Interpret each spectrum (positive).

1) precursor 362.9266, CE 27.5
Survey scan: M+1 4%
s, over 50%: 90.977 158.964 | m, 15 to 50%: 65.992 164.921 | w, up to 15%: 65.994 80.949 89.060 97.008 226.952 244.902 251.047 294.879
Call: Likely inorganic or metal-containing ion. Estimated probability 0.80. Retention 2.0 min.

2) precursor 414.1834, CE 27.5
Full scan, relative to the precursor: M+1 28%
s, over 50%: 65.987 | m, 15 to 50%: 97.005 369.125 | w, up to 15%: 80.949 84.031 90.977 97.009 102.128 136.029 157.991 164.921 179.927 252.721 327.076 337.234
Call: Neutral losses: C2H7N to 369.125. Small ions: 102.128 C6H16N+. Retention 2.0 min.

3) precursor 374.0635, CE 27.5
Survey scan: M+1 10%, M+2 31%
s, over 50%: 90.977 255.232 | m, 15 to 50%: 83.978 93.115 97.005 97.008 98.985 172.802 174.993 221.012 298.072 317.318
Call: Likely inorganic or metal-containing ion. A better scan would help confirm this. Estimated probability 0.78. Retention 2.0 min.

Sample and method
Organism or sample type: Homo sapiens
Acquired on: Thermo Q Exactive Orbitrap
Preparation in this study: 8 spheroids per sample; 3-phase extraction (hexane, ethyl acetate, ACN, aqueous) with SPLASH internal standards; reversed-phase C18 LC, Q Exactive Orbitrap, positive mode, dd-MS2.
Time: day 12
Material: Adipocyte spheroids
Strain: TERT-hWA
Method: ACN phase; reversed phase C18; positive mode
Extract: ACN phase
Treatment: adipogenic differentiation cocktail
Study: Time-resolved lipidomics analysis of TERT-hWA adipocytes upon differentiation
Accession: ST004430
